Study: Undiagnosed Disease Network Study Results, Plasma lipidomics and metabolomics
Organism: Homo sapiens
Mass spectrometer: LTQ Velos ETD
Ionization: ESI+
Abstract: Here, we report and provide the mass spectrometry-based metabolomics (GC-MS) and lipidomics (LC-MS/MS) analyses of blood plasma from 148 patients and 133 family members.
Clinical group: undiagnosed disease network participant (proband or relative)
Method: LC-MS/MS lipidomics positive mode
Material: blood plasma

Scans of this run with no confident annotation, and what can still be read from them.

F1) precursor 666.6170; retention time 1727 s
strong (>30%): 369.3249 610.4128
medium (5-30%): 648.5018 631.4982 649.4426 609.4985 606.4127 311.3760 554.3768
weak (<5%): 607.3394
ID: Ion formula probably C45H80NO2+. This scan alone may not settle the call. Some main peaks are unassigned, so the spectrum may be mixed.

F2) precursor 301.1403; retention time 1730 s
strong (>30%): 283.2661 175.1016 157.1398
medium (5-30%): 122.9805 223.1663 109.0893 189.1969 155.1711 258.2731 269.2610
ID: Ion formula probably C16H22NaO4+. This scan alone may not settle the call.

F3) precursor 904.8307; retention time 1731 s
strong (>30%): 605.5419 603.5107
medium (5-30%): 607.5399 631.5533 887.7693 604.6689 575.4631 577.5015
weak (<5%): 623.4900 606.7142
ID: Ion formula C57H110NO6+; adduct and structure open.

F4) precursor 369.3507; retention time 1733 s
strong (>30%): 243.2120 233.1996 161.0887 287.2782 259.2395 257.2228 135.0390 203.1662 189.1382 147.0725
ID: Ion formula probably C27H45+. Some main peaks are unassigned, so the spectrum may be mixed.

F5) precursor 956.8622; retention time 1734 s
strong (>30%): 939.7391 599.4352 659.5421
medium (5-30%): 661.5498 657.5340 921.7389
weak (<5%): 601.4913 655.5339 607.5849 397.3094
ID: Ion formula probably C61H114NO6+. Some main peaks are unassigned, so the spectrum may be mixed.

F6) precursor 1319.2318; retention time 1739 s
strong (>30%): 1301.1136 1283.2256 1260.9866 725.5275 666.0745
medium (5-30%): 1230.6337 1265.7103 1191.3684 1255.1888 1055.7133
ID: Ion formula C90H160NO4+; adduct and structure open. This ion alone may not settle the call.

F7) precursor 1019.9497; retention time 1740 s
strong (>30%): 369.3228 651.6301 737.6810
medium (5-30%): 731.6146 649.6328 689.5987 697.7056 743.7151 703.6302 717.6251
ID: Ion formula probably C72H123O2+. This scan alone may not settle the call. Some main peaks are unassigned, so the spectrum may be mixed.

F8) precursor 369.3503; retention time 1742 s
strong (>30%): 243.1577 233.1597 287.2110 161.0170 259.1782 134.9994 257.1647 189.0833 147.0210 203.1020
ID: Ion formula C27H45+; adduct and structure open. This scan alone may not settle the call. Some main peaks are unassigned, so the spectrum may be mixed.

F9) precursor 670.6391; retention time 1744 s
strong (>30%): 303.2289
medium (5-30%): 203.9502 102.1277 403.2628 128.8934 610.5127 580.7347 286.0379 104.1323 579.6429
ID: Ion formula probably C45H82NO2+. What was isolated is the M+2 isotope of that ion.

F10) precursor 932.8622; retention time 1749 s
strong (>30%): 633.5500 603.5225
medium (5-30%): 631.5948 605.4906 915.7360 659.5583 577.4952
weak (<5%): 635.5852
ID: Ion formula C59H114NO6+; adduct and structure open. This scan alone may not settle the call.

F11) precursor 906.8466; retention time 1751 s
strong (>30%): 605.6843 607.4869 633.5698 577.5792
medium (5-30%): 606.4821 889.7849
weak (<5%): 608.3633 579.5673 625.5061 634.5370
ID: Ion formula probably C57H112NO6+.
Peak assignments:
  m/z 633.5698 C40H75NO4+•

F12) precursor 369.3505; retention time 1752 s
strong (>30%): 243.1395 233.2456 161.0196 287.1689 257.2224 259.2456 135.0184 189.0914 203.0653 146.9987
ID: Ion formula C27H45+; adduct and structure open. This scan alone may not settle the call. Some main peaks are unassigned, so the spectrum may be mixed.

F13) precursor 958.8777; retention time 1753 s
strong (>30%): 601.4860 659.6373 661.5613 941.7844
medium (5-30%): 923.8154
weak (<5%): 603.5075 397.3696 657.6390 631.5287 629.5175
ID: Ion formula probably C61H116NO6+.

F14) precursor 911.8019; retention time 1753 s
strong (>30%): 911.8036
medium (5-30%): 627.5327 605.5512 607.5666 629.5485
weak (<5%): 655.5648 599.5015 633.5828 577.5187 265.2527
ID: Ion C57H108NaO6+, likely [M+Na]+ of C57H108O6; structure open.
Peak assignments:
  m/z 911.8036 precursor
  m/z 655.5648 C41H76NaO4+
  m/z 633.5828 C41H77O4+
  m/z 627.5327 C39H72NaO4+
  m/z 607.5666 C39H75O4+
  m/z 605.5512 C39H73O4+
  m/z 599.5015 C37H68NaO4+
  m/z 265.2527 C18H33O+

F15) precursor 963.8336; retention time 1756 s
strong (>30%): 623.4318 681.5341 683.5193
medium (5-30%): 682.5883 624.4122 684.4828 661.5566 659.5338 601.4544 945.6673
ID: Ion formula C61H112NaO6+; adduct and structure open. This scan alone may not settle the call.

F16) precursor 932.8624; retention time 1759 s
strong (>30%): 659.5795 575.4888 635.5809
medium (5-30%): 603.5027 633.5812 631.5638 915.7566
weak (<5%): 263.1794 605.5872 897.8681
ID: Ion formula C59H114NO6+; adduct and structure open.

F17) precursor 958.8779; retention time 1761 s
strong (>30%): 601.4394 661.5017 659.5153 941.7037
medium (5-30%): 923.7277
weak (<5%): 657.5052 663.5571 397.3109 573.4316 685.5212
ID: Ion formula probably C61H116NO6+. Some main peaks are unassigned, so the spectrum may be mixed.

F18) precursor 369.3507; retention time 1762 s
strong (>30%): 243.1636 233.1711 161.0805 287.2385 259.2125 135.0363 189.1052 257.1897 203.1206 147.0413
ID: Ion formula C27H45+; adduct and structure open. This scan alone may not settle the call. Some main peaks are unassigned, so the spectrum may be mixed.

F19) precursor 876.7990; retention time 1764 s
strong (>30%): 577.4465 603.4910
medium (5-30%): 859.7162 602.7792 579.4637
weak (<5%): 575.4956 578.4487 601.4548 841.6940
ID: Ion formula C55H106NO6+; adduct and structure open. This scan alone may not settle the call. Some main peaks are unassigned, so the spectrum may be mixed.

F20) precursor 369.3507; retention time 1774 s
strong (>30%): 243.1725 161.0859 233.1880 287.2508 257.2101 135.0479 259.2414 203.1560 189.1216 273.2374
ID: Ion formula C27H45+; adduct and structure open. This scan alone may not settle the call. Some main peaks are unassigned, so the spectrum may be mixed.

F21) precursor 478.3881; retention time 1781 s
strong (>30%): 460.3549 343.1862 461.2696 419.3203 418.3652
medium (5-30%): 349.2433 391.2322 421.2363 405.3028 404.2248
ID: Ion formula probably C29H52NO4+. Some main peaks are unassigned, so the spectrum may be mixed.

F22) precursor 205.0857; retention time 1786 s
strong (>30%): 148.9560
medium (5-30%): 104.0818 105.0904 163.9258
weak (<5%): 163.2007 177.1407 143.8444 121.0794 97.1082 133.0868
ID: Ion formula probably C12H13O3+. This scan alone may not settle the call. Some main peaks are unassigned, so the spectrum may be mixed.

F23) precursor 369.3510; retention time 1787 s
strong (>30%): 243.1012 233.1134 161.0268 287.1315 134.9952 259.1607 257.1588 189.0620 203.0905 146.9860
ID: Ion formula C27H45+; adduct and structure open. This scan alone may not settle the call. Some main peaks are unassigned, so the spectrum may be mixed.

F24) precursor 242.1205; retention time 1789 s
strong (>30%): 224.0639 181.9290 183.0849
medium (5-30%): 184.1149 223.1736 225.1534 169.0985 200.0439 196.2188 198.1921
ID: Ion formula probably C12H20NO2S+. This scan alone may not settle the call. Some main peaks are unassigned, so the spectrum may be mixed.

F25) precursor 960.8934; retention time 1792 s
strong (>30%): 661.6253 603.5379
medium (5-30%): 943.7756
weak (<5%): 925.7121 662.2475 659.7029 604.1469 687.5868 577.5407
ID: Ion formula C61H118NO6+; adduct and structure open. This scan alone may not settle the call.

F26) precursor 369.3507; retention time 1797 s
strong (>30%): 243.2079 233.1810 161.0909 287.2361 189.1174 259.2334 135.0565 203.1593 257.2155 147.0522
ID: Ion formula C27H45+; adduct and structure open. This scan alone may not settle the call. Some main peaks are unassigned, so the spectrum may be mixed.

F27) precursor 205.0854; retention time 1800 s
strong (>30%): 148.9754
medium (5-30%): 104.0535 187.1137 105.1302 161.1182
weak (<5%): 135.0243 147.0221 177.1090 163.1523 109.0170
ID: Ion formula C12H13O3+; adduct and structure open. Possibly formed in the source. Some main peaks are unassigned, so the spectrum may be mixed.

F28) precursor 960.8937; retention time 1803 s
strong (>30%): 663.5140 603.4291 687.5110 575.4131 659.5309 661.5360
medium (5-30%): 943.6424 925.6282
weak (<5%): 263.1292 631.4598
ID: Ion formula probably C61H118NO6+. Some main peaks are unassigned, so the spectrum may be mixed.

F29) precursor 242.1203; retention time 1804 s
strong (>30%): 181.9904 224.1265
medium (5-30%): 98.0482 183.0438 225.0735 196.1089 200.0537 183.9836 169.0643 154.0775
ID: Ion formula probably C12H20NO2S+. This scan alone may not settle the call. Some main peaks are unassigned, so the spectrum may be mixed.

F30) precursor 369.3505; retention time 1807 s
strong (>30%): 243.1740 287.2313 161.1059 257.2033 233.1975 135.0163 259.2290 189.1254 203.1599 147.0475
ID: Ion formula C27H45+; adduct and structure open. This scan alone may not settle the call. Some main peaks are unassigned, so the spectrum may be mixed.

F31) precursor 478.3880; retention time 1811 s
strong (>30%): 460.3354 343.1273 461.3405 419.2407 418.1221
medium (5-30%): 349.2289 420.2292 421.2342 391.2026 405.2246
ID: Ion formula probably C29H52NO4+. Some main peaks are unassigned, so the spectrum may be mixed.

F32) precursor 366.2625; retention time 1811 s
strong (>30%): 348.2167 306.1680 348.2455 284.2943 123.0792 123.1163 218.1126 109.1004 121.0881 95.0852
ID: Ion formula probably C21H36NO4+. This scan alone may not settle the call.

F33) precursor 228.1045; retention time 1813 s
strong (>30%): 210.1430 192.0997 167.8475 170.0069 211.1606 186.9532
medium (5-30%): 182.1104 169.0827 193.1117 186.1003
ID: No confident match or formula.

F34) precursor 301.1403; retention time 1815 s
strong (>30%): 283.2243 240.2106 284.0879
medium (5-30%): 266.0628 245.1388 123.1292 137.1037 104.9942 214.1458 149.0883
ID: Ion formula probably C16H22NaO4+. This scan alone may not settle the call.
